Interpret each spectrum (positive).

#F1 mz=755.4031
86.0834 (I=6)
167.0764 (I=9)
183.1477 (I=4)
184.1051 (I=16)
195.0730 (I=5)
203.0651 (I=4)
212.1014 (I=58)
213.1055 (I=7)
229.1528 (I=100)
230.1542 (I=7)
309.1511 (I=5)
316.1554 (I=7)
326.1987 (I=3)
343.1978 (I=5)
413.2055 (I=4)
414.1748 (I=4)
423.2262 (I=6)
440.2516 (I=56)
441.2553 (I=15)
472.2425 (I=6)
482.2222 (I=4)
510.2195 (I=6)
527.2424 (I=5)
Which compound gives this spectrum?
Ion C33H55N8O12+, likely [M+H]+ of C33H54N8O12; structure open. It comes off at 2.6 min.

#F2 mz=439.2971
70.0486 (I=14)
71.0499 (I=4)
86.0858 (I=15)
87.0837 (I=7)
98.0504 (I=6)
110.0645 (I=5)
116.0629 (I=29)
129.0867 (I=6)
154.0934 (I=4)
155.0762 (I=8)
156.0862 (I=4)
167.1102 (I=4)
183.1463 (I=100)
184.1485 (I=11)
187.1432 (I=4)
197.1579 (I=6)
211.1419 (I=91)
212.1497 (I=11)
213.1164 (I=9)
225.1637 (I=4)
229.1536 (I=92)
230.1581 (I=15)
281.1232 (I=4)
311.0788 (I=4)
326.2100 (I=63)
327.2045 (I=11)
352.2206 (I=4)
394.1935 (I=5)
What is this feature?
Ion C22H39N4O5+, likely [M+H]+ of C22H38N4O5; structure open. This scan alone may not settle the call. It comes off at 2.4 min.
Peaks: 352.2206 = C18H30N3O4+ (C4H9NO lost); 229.1536 = C11H21N2O3+; 225.1637 = C17H21+; 187.1432 = C9H19N2O2+
Chance of each structure for C22H38N4O5 [M+H]+: CCC(C)C(N)C(=O)N1CCCC1C(=O)NC(CC(C)C)C(=O)N1CCCC1C(=O)O (in silico), p=0.05; CC(C)CC(N)C(=O)N1CCCC1C(=O)NC(CC(C)C)C(=O)N1CCCC1C(=O)O (in silico), p=0.04; CCC(C)C(NC(=O)C1CCCN1C(=O)C(N)CC(C)C)C(=O)N1CCCC1C(=O)O (in silico), p=0.03; something else, p=0.88

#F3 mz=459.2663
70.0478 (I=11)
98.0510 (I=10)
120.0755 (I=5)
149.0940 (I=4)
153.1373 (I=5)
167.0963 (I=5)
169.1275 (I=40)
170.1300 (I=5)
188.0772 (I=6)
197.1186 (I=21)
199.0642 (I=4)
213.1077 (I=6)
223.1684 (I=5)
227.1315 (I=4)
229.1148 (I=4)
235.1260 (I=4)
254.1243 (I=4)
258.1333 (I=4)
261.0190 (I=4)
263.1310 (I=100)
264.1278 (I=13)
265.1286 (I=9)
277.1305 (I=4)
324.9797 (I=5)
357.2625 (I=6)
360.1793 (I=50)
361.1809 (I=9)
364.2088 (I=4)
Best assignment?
Ion formula probably C24H35N4O5+. This scan alone may not settle the call. It comes off at 2.7 min.
Peaks: 364.2088 = C20H30NO5+ (C4H5N3 lost); 360.1793 = C20H26NO5+ (C4H9N3 lost); 357.2625 = C21H33N4O+; 277.1305 = C13H17N4O3+; 265.1286 = C12H17N4O3+; 258.1333 = C12H20NO5+; 235.1260 = C9H19N2O5+; 227.1315 = C13H15N4+; 223.1684 = C14H23O2+; 197.1186 = C11H17O3+; 153.1373 = C9H17N2+; 120.0755 = C3H10N3O2+
Chance of each structure for C24H34N4O5 [M+H]+: CC(C)C(N)C(=O)N1CCCC1C(=O)N1CCCC1C(=O)NC(Cc1ccccc1)C(=O)O (in silico), p=0.08; CC(C)C(NC(=O)C1CCCN1)C(=O)N1CCCC1C(=O)NC(Cc1ccccc1)C(=O)O (in silico), p=0.03; CC(C)C(N)C(=O)N1CCCC1C(=O)NC(Cc1ccccc1)C(=O)N1CCCC1C(=O)O (in silico), p=0.03; something else, p=0.86

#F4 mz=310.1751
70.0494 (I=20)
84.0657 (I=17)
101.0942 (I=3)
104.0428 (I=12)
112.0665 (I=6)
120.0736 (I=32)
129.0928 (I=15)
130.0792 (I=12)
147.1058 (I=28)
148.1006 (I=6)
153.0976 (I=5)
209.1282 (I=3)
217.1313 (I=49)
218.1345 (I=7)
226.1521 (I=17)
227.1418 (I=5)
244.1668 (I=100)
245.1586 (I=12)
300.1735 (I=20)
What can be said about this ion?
Ion formula probably C19H21FN3+. This scan alone may not settle the call. Some main peaks are unassigned, so the spectrum may be mixed. It comes off at 2.4 min.

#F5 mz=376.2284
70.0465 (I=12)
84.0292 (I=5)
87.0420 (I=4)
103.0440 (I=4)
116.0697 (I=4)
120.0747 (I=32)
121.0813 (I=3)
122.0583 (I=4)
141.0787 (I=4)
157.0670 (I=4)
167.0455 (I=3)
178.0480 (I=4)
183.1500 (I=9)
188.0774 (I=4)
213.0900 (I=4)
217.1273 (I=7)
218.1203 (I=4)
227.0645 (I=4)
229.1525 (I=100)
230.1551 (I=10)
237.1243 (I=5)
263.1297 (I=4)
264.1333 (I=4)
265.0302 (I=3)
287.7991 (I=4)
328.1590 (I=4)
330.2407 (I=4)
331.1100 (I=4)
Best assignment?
Ion formula probably C20H30N3O4+. This scan alone may not settle the call. It comes off at 2.7 min.
Peaks: 264.1333 = C13H18N3O3+; 237.1243 = C12H17N2O3+; 229.1525 = C11H21N2O3+; 213.0900 = C14H13O2+; 183.1500 = C10H19N2O+
Chance of each structure for C20H29N3O4 [M+H]+: Phe-Pro-Ile, CCC(C)C(NC(=O)C1CCCN1C(=O)C(N)Cc1ccccc1)C(=O)O, p=0.24; CC(C)C(NC(=O)C1CCN(C(=O)C(N)Cc2ccccc2)CC1)C(=O)O, p=0.03; something else, p=0.73

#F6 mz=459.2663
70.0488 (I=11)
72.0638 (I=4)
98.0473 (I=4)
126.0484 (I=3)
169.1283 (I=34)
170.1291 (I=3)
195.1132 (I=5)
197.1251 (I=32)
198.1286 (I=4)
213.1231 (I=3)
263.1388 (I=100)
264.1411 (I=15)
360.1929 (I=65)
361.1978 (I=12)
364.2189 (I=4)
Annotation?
Ion formula probably C24H35N4O5+. This scan alone may not settle the call. It comes off at 2.7 min.
Peaks: 364.2189 = C19H30N3O4+ (C5H5NO lost); 360.1929 = C19H26N3O4+ (C5H9NO lost); 263.1388 = C14H19N2O3+; 197.1251 = C5H17N4O4+; 195.1132 = C10H15N2O2+
Chance of each structure for C24H34N4O5 [M+H]+: CC(C)C(N)C(=O)N1CCCC1C(=O)N1CCCC1C(=O)NC(Cc1ccccc1)C(=O)O (in silico), p=0.07; CC(C)C(NC(=O)C1CCCN1)C(=O)N1CCCC1C(=O)NC(Cc1ccccc1)C(=O)O (in silico), p=0.03; something else, p=0.90

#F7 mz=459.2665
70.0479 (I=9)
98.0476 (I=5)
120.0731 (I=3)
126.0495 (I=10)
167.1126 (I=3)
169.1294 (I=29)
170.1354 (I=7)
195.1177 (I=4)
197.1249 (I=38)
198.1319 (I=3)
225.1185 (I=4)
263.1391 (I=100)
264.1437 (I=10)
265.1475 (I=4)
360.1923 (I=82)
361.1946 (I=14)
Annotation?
Ion formula probably C24H35N4O5+. This scan alone may not settle the call. It comes off at 2.5 min.
Peaks: 360.1923 = C19H26N3O4+ (C5H9NO lost); 263.1391 = C14H19N2O3+; 225.1185 = C6H17N4O5+; 197.1249 = C5H17N4O4+
Chance of each structure for C24H34N4O5 [M+H]+: CC(C)C(N)C(=O)N1CCCC1C(=O)N1CCCC1C(=O)NC(Cc1ccccc1)C(=O)O (in silico), p=0.07; CC(C)C(NC(=O)C1CCCN1)C(=O)N1CCCC1C(=O)NC(Cc1ccccc1)C(=O)O (in silico), p=0.03; something else, p=0.90

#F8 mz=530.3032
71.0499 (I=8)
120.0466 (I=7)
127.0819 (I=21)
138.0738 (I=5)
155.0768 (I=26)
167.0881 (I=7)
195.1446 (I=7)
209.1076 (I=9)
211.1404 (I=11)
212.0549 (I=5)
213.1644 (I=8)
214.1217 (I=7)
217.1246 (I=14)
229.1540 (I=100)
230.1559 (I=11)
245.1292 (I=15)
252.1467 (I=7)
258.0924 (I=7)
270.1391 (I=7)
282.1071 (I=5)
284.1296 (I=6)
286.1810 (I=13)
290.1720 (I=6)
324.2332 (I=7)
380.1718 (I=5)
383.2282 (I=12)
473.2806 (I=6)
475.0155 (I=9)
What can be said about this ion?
[M+H]+ of C27H39N5O6; a weak lead is CCC(C)C(NC(=O)C1CCCN1C(=O)CNC(=O)C1CCCN1C(=O)C(N)Cc1ccccc1)C(=O)O or something close to it. This scan alone may not settle the call. It comes off at 2.5 min.
Peaks: 473.2806 = C25H37N4O5+ (C2H3NO lost); 383.2282 = C18H31N4O5+; 324.2332 = C22H30NO+; 286.1810 = C18H24NO2+; 284.1296 = C17H18NO3+; 282.1071 = C12H16N3O5+; 270.1391 = C7H20N5O6+; 258.0924 = C18H12NO+; 245.1292 = C14H17N2O2+; 229.1540 = C11H21N2O3+; 217.1246 = C14H17O2+; 214.1217 = C14H16NO+; 213.1644 = C16H21+; 211.1404 = C6H19N4O4+; 209.1076 = C14H13N2+; 195.1446 = C6H19N4O3+; 71.0499 = C4H7O+
Chance of each structure for C27H39N5O6 [M+H]+: CCC(C)C(NC(=O)C1CCCN1C(=O)CNC(=O)C1CCCN1C(=O)C(N)Cc1ccccc1)C(=O)O, p=0.29; CC(C)CC(NC(=O)C1CCCN1C(=O)CNC(=O)C1CCCN1C(=O)C(N)Cc1ccccc1)C(=O)O (in silico), p=0.07; CCC(C)C(NC(=O)C1CCCN1C(=O)C(Cc1ccccc1)NC(=O)C1CCCN1C(=O)CN)C(=O)O, p=0.03; something else, p=0.61

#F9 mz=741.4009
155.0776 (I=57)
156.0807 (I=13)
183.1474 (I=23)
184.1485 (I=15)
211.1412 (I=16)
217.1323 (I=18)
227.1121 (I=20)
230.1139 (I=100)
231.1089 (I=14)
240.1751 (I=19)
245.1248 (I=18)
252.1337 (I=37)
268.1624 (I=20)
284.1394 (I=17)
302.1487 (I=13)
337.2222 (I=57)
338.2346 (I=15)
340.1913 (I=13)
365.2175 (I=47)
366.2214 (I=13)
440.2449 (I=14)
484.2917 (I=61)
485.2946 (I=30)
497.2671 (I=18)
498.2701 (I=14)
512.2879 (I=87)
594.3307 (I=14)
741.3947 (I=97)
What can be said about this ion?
[M+H]+ of C36H52N8O9; a weak lead is CCC(C)C(NC(=O)C1CCCN1C(=O)CNC(=O)C1CCCN1C(=O)C(N)Cc1ccccc1)C(=O)N1CCCC1C(=O)NC(CC(N)=O)C(=O)O or something close to it. It comes off at 2.6 min.
Peaks: 741.3947 = precursor; 284.1394 = C16H18N3O2+; 252.1337 = C12H18N3O3+; 217.1323 = C13H17N2O+
Chance of each structure for C36H52N8O9 [M+H]+: CCC(C)C(NC(=O)C1CCCN1C(=O)CNC(=O)C1CCCN1C(=O)C(N)Cc1ccccc1)C(=O)N1CCCC1C(=O)NC(CC(N)=O)C(=O)O, p=0.61; CC(C)CC(NC(=O)C1CCCN1C(=O)CNC(=O)C1CCCN1C(=O)C(N)Cc1ccccc1)C(=O)N1CCCC1C(=O)NC(CC(N)=O)C(=O)O (in silico), p=0.03; something else, p=0.36

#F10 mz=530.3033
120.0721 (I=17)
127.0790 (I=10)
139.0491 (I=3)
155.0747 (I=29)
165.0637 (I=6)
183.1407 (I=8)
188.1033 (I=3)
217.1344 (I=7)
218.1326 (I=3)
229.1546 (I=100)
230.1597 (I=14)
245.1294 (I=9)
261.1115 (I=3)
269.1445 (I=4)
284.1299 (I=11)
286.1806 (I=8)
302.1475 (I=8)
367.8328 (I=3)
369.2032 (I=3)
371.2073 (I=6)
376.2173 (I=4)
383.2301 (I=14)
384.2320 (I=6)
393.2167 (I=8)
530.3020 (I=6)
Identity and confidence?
[M+H]+ of C27H39N5O6; a weak lead is CCC(C)C(NC(=O)C1CCCN1C(=O)C(Cc1ccccc1)NC(=O)C1CCCN1C(=O)CN)C(=O)O or something close to it. It comes off at 2.6 min.
Peaks: 530.3020 = precursor; 286.1806 = C18H24NO2+; 284.1299 = C17H18NO3+; 245.1294 = C14H17N2O2+; 229.1546 = C11H21N2O3+; 217.1344 = C13H17N2O+
Chance of each structure for C27H39N5O6 [M+H]+: CCC(C)C(NC(=O)C1CCCN1C(=O)C(Cc1ccccc1)NC(=O)C1CCCN1C(=O)CN)C(=O)O, p=0.22; CC(C)CC(NC(=O)C1CCCN1C(=O)C(Cc1ccccc1)NC(=O)C1CCCN1C(=O)CN)C(=O)O, p=0.17; CCC(C)C(NC(=O)C1CCCN1C(=O)C(Cc1ccccc1)NC(=O)CNC(=O)C1CCCN1)C(=O)O (in silico), p=0.03; something else, p=0.58

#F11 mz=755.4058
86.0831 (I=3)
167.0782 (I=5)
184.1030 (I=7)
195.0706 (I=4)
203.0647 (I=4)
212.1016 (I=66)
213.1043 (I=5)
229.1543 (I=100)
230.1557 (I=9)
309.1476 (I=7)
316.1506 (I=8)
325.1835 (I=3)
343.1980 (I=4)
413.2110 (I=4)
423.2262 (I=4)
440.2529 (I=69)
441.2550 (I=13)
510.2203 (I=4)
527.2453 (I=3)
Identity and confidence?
Ion C33H55N8O12+, likely [M+H]+ of C33H54N8O12; structure open. It comes off at 2.6 min.

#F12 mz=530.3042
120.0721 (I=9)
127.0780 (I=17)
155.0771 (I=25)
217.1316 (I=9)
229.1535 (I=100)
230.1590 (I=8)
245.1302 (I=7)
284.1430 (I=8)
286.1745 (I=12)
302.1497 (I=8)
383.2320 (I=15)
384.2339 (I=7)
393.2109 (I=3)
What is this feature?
[M+H]+ of C27H39N5O6; a weak lead is CCC(C)C(NC(=O)C1CCCN1C(=O)C(Cc1ccccc1)NC(=O)C1CCCN1C(=O)CN)C(=O)O or something close to it. Likely class: Polypeptides. It comes off at 2.7 min.
Peaks: 302.1497 = C16H20N3O3+; 284.1430 = C21H18N+; 229.1535 = C11H21N2O3+
Chance of each structure for C27H39N5O6 [M+H]+: CCC(C)C(NC(=O)C1CCCN1C(=O)C(Cc1ccccc1)NC(=O)C1CCCN1C(=O)CN)C(=O)O, p=0.23; CC(C)CC(NC(=O)C1CCCN1C(=O)C(Cc1ccccc1)NC(=O)C1CCCN1C(=O)CN)C(=O)O, p=0.17; CCC(C)C(NC(=O)C1CCCN1C(=O)C(Cc1ccccc1)NC(=O)CNC(=O)C1CCCN1)C(=O)O (in silico), p=0.03; something else, p=0.57

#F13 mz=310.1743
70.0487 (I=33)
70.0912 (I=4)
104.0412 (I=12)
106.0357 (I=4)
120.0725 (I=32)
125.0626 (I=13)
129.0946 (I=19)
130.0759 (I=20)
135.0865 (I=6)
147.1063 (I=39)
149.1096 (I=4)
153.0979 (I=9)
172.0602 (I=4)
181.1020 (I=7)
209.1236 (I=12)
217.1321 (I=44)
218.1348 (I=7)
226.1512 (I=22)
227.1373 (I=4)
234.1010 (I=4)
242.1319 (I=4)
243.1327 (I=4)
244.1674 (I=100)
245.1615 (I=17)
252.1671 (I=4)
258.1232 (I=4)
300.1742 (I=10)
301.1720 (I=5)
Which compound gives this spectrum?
Ion formula probably C19H21FN3+. This scan alone may not settle the call. Some main peaks are unassigned, so the spectrum may be mixed. It comes off at 2.5 min.

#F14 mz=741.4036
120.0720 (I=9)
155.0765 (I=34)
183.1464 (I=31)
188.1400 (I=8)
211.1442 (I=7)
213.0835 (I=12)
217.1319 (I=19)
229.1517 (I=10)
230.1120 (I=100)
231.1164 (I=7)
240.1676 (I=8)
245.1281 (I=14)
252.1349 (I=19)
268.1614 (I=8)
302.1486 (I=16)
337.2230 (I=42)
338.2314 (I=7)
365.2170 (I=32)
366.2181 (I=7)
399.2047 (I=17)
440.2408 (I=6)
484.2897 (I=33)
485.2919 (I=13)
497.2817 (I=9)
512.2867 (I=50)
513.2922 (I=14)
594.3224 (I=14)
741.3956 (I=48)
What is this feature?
[M+H]+ of C36H52N8O9; a weak lead is CCC(C)C(NC(=O)C1CCCN1C(=O)CNC(=O)C1CCCN1C(=O)C(N)Cc1ccccc1)C(=O)N1CCCC1C(=O)NC(CC(N)=O)C(=O)O or something close to it. This scan alone may not settle the call. It comes off at 2.6 min.
Peaks: 741.3956 = precursor; 268.1614 = C8H22N5O5+; 252.1349 = C12H18N3O3+; 240.1676 = C7H22N5O4+; 211.1442 = C11H19N2O2+; 188.1400 = C8H18N3O2+
Chance of each structure for C36H52N8O9 [M+H]+: CCC(C)C(NC(=O)C1CCCN1C(=O)CNC(=O)C1CCCN1C(=O)C(N)Cc1ccccc1)C(=O)N1CCCC1C(=O)NC(CC(N)=O)C(=O)O, p=0.59; something else, p=0.41

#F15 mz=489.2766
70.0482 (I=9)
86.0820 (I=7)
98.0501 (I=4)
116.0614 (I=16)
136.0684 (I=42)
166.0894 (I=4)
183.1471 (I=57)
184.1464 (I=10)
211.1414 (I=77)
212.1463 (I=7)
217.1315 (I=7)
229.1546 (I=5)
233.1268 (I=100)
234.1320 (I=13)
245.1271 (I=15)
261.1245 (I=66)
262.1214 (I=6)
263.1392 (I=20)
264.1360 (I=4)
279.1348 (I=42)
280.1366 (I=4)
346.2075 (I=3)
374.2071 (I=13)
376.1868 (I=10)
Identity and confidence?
Ion C25H37N4O6+, likely [M+H]+ of C25H36N4O6; structure open. This scan alone may not settle the call. It comes off at 2.5 min.
Peaks: 374.2071 = C20H28N3O4+; 263.1392 = C14H19N2O3+; 229.1546 = C11H21N2O3+; 211.1414 = C6H19N4O4+; 183.1471 = C10H19N2O+
Chance of each structure for C25H36N4O6 [M+H]+: CC(C)CC(N)C(=O)N1CCCC1C(=O)NC(Cc1ccc(O)cc1)C(=O)N1CCCC1C(=O)O, p=0.21; CCC(C)C(N)C(=O)N1CCCC1C(=O)NC(Cc1ccc(O)cc1)C(=O)N1CCCC1C(=O)O (in silico), p=0.03; something else, p=0.76

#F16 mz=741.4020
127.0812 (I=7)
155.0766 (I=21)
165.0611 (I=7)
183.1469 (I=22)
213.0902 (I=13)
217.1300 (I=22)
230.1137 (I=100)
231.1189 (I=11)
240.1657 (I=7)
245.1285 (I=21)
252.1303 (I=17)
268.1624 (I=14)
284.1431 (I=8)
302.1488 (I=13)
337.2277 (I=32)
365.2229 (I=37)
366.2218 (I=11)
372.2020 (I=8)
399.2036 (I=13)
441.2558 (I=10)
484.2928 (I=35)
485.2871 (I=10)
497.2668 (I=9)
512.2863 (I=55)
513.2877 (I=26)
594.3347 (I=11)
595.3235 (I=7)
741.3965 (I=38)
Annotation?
Ion formula probably C36H53N8O9+. This scan alone may not settle the call. It comes off at 2.7 min.
Peaks: 741.3965 = precursor; 252.1303 = C7H18N5O5+; 240.1657 = C7H22N5O4+; 217.1300 = C8H17N4O3+
Chance of each structure for C36H52N8O9 [M+H]+: CCC(C)C(NC(=O)C1CCCN1C(=O)CNC(=O)C1CCCN1C(=O)C(N)Cc1ccccc1)C(=O)N1CCCC1C(=O)NC(CC(N)=O)C(=O)O, p=0.34; something else, p=0.66

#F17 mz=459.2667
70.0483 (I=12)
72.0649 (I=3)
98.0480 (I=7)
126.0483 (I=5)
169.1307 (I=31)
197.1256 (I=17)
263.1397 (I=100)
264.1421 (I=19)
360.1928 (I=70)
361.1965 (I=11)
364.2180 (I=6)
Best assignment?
Ion formula probably C24H35N4O5+. This scan alone may not settle the call. It comes off at 2.6 min.
Peaks: 360.1928 = C19H26N3O4+ (C5H9NO lost); 263.1397 = C14H19N2O3+; 197.1256 = C5H17N4O4+
Chance of each structure for C24H34N4O5 [M+H]+: CC(C)C(N)C(=O)N1CCCC1C(=O)N1CCCC1C(=O)NC(Cc1ccccc1)C(=O)O (in silico), p=0.09; CC(C)C(NC(=O)C1CCCN1)C(=O)N1CCCC1C(=O)NC(Cc1ccccc1)C(=O)O (in silico), p=0.03; something else, p=0.88

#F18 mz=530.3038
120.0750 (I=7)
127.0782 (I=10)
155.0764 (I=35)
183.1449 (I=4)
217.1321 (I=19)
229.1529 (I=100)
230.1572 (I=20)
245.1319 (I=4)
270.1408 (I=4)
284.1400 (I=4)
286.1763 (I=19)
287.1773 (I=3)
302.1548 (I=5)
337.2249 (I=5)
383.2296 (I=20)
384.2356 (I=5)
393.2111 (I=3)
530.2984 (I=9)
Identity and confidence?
[M+H]+ of C27H39N5O6; a weak lead is CCC(C)C(NC(=O)C1CCCN1C(=O)C(Cc1ccccc1)NC(=O)C1CCCN1C(=O)CN)C(=O)O or something close to it. It comes off at 2.7 min.
Peaks: 530.2984 = precursor; 286.1763 = C13H24N3O4+; 270.1408 = C7H20N5O6+; 245.1319 = C19H17+; 229.1529 = C11H21N2O3+; 120.0750 = C3H10N3O2+
Chance of each structure for C27H39N5O6 [M+H]+: CCC(C)C(NC(=O)C1CCCN1C(=O)C(Cc1ccccc1)NC(=O)C1CCCN1C(=O)CN)C(=O)O, p=0.23; CC(C)CC(NC(=O)C1CCCN1C(=O)C(Cc1ccccc1)NC(=O)C1CCCN1C(=O)CN)C(=O)O, p=0.17; CCC(C)C(NC(=O)C1CCCN1C(=O)C(Cc1ccccc1)NC(=O)CNC(=O)C1CCCN1)C(=O)O (in silico), p=0.03; something else, p=0.57

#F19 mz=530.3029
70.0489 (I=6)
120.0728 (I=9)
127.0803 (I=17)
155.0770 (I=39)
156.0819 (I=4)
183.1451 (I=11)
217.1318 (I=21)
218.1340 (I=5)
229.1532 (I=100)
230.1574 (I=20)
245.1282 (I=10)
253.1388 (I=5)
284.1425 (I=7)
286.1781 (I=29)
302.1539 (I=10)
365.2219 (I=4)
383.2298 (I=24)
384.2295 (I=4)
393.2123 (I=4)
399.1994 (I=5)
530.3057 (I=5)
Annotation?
[M+H]+ of C27H39N5O6; a weak lead is CCC(C)C(NC(=O)C1CCCN1C(=O)C(Cc1ccccc1)NC(=O)C1CCCN1C(=O)CN)C(=O)O or something close to it. Likely class: Polypeptides. It comes off at 2.7 min.
Peaks: 399.1994 = C21H27N4O4+; 393.2123 = C19H29N4O5+; 253.1388 = C9H21N2O6+; 245.1282 = C14H17N2O2+; 229.1532 = C11H21N2O3+
Chance of each structure for C27H39N5O6 [M+H]+: CCC(C)C(NC(=O)C1CCCN1C(=O)C(Cc1ccccc1)NC(=O)C1CCCN1C(=O)CN)C(=O)O, p=0.23; CC(C)CC(NC(=O)C1CCCN1C(=O)C(Cc1ccccc1)NC(=O)C1CCCN1C(=O)CN)C(=O)O, p=0.17; CCC(C)C(NC(=O)C1CCCN1C(=O)C(Cc1ccccc1)NC(=O)CNC(=O)C1CCCN1)C(=O)O (in silico), p=0.03; something else, p=0.57

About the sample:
Organism: Pseudomonas aeruginosa
Instrument: microTOF LC
Run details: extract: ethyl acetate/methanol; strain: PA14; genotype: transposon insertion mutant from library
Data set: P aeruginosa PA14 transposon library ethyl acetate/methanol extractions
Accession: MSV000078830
